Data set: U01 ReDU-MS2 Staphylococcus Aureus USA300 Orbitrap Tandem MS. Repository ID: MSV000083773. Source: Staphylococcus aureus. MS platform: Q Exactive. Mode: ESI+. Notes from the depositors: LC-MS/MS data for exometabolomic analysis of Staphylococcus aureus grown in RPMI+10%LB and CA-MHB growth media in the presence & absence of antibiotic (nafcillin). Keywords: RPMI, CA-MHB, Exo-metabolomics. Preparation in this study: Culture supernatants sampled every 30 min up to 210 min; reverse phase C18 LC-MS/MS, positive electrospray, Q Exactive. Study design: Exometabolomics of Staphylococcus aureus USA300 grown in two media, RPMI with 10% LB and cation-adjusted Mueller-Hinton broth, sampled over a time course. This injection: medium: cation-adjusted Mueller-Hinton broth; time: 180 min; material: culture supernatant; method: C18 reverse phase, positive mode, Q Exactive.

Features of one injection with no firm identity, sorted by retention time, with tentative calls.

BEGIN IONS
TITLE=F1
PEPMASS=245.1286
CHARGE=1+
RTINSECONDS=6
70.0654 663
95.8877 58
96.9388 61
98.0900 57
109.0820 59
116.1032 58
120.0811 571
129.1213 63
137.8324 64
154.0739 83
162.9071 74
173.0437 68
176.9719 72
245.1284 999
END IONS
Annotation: [M+H]+ of C14H16N2O2; a weak lead is cyclo(L-Phe-D-Pro), O=C1NC(Cc2ccccc2)C(=O)N2CCCC12 or something close to it. Likely class: Carboxylic acids and derivatives.
Candidates for C14H16N2O2 [M+H]+, with the chance of each: 0.43 cyclo(L-Phe-D-Pro), O=C1NC(Cc2ccccc2)C(=O)N2CCCC12 | 0.57 none of these
Annotated peaks: 70.0654 C4H8N+ | 120.0811 C8H10N+ | 154.0739 C7H10N2O2+• | 245.1284 precursor

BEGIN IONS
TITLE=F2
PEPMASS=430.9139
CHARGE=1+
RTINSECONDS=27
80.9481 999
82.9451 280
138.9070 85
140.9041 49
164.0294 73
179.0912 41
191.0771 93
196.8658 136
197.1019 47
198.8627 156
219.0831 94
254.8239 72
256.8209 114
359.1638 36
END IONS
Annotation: Reads as inorganic or metal-containing ion.

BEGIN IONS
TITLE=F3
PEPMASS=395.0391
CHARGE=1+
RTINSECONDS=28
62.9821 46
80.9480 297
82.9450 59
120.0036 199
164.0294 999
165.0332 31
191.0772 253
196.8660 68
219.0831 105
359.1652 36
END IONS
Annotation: Formula candidates: C18H17Cl2N2O2S+, score 0.15; C16H16ClN4O2S2+, score 0.11.

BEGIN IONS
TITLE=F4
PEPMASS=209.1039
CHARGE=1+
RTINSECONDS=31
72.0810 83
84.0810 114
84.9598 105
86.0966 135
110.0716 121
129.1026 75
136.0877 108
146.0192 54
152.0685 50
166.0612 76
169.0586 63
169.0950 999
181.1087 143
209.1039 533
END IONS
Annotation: Tentative composition C9H13N4O2+. The call may need more than this one scan.

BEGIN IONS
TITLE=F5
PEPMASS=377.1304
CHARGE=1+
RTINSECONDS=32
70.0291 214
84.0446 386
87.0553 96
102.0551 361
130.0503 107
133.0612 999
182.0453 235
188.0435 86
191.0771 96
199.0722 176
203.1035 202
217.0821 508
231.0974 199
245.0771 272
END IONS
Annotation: [M+H]+ of C13H20N4O9; a weak lead is Asp-Glu-Asn, NC(=O)CC(NC(=O)C(CCC(=O)O)NC(=O)C(N)CC(=O)O)C(=O)O or something close to it.
Candidates for C13H20N4O9 [M+H]+, with the chance of each: 0.58 Asp-Glu-Asn, NC(=O)CC(NC(=O)C(CCC(=O)O)NC(=O)C(N)CC(=O)O)C(=O)O | 0.42 none of these
Annotated peaks: 70.0291 C3H4NO+ | 84.0446 C4H6NO+ | 87.0553 C3H7N2O+ | 102.0551 C4H8NO2+ | 130.0503 C5H8NO3+ | 133.0612 C4H9N2O3+ | 182.0453 C8H8NO4+ | 191.0771 C5H11N4O4+ | 199.0722 C8H11N2O4+ | 203.1035 C8H15N2O4+ | 217.0821 C8H13N2O5+ | 231.0974 C9H15N2O5+ | 245.0771 C9H13N2O6+

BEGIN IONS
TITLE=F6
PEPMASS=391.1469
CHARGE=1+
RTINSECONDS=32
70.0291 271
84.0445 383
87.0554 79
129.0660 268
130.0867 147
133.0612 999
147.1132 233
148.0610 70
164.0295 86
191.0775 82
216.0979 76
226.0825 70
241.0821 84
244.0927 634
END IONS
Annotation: [M+H]+ of C14H22N4O9; a weak lead is Asp-Gln-Glu, NC(=O)CCC(NC(=O)C(N)CC(=O)O)C(=O)NC(CCC(=O)O)C(=O)O or something close to it.
Annotated peaks: 70.0291 C3H4NO+ | 84.0445 C4H6NO+ | 87.0554 C3H7N2O+ | 129.0660 C5H9N2O2+ | 130.0867 C6H12NO2+ | 133.0612 C4H9N2O3+ | 147.1132 C6H15N2O2+ | 148.0610 C5H10NO4+ | 164.0295 C3H6N3O5+ | 191.0775 C5H11N4O4+ | 216.0979 C8H14N3O4+ | 226.0825 C9H12N3O4+ | 241.0821 C10H13N2O5+ | 244.0927 C9H14N3O5+

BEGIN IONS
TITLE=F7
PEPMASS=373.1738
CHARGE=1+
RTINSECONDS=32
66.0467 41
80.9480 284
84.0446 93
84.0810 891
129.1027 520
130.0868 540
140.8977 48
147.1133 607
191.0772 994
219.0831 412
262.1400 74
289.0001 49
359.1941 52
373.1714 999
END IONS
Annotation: Ion C15H25N4O7+, likely [M+H]+ of C15H24N4O7; structure open. This scan alone may not settle the call.
Candidates for C15H24N4O7 [M+H]+, with the chance of each: 0.23 Gln-Pro-Glu, NC(=O)CCC(N)C(=O)N1CCCC1C(=O)NC(CCC(=O)O)C(=O)O | 0.77 none of these
Annotated peaks: 84.0446 C4H6NO+ | 84.0810 C5H10N+ | 129.1027 C6H13N2O+ | 130.0868 C6H12NO2+ | 147.1133 C6H15N2O2+ | 191.0772 C5H11N4O4+ | 262.1400 C10H20N3O5+ | 373.1714 precursor

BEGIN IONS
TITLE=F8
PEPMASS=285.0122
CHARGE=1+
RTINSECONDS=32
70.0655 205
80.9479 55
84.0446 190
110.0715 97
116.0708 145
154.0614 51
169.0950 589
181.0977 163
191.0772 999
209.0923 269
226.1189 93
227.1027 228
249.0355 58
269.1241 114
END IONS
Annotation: Small ions: 84.0446 C4H6NO+, 70.0655 C4H8N+.
